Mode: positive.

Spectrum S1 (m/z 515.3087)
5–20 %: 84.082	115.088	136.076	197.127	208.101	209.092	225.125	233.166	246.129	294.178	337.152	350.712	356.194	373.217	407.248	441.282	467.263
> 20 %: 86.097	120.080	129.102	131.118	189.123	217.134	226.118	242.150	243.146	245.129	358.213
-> Fragments with one fitting formula: 136.076 C8H10NO+, 120.080 C8H10N+, 115.088 C5H11N2O+, 86.097 C5H12N+, 84.082 C5H10N+. No formula scored well. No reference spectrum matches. tR 235 s.

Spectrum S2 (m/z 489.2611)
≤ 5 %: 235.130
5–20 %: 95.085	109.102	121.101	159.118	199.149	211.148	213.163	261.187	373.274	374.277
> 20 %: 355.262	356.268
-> Ion C24H42O8P+, likely [M+H]+ of C24H41O8P; structure open. tR 300 s.

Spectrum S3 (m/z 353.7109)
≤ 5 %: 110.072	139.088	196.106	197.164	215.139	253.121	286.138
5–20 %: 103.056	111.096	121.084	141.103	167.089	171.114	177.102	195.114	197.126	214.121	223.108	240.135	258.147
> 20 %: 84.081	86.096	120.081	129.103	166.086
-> Fragments with one fitting formula: 141.103 C7H13N2O+, 129.103 C6H13N2O+, 120.081 C8H10N+, 86.096 C5H12N+, 84.081 C5H10N+. No formula scored well. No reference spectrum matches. tR 230 s.

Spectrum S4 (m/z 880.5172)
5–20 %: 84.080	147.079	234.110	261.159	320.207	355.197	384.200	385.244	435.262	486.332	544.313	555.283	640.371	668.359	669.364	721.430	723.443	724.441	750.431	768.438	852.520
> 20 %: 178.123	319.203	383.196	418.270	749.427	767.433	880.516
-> Tentative composition C46H70N7O10+. Class: Carboxylic acids and derivatives. Confidence 0.63. tR 319 s.
Peak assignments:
84.080: C5H10N+
147.079: C8H9N3+•
178.123: C11H16NO+
234.110: C9H12N7O+
261.159: C15H21N2O2+
319.203: C18H27N2O3+
383.196: C22H27N2O4+
435.262: C22H35N4O5+
640.371: C34H50N5O7+
668.359: C30H50N7O10+
723.443: C39H59N6O7+
767.433: C40H59N6O9+
768.438: C44H58N5O7+
852.520: C45H70N7O9+ loss of CO
880.516: C46H70N7O10+ precursor

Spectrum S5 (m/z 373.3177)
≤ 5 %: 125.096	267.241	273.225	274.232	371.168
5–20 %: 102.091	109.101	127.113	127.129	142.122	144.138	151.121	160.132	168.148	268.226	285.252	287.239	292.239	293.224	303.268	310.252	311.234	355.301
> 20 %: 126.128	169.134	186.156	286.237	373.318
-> Fragments with one fitting formula: 126.128 C8H16N+, 109.101 C8H13+. No formula scored well. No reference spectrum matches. tR 262 s.

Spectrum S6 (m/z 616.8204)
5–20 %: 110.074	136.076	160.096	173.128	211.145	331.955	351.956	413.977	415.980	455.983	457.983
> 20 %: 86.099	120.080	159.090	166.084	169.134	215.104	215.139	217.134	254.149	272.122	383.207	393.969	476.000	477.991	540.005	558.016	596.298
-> Fragments with one fitting formula: 169.134 C9H17N2O+, 136.076 C8H10NO+, 120.080 C8H10N+. No formula scored well. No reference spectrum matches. tR 258 s.

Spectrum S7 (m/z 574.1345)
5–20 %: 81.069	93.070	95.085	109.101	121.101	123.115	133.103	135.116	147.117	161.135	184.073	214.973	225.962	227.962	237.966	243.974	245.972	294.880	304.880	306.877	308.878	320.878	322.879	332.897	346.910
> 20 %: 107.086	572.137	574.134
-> Fragments with one fitting formula: 147.117 C11H15+, 135.116 C10H15+, 121.101 C9H13+, 109.101 C8H13+, 107.086 C8H11+, 95.085 C7H11+, 93.070 C7H9+, 81.069 C6H9+. No formula scored well. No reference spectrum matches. tR 308 s.

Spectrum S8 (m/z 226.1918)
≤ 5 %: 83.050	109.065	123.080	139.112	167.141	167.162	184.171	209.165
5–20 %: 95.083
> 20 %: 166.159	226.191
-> Tentative composition C12H24N3O+. Confidence 0.66. tR 259 s.
Peak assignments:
109.065: C7H9O+
123.080: C8H11O+
139.112: C9H15O+ loss of C3H9N3
166.159: C11H20N+ loss of CH4N2O
209.165: C12H21N2O+ loss of NH3
226.191: C12H24N3O+ precursor

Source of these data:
Source: Kyphosus
MS platform: maXis
Method: polar C18, ESI positive, DDA, maXis HD
Gut section: stomach
Material: gut digesta
Extract: 50% MeOH/H2O
Dataset: Fishgut Samples from Kona June 2019
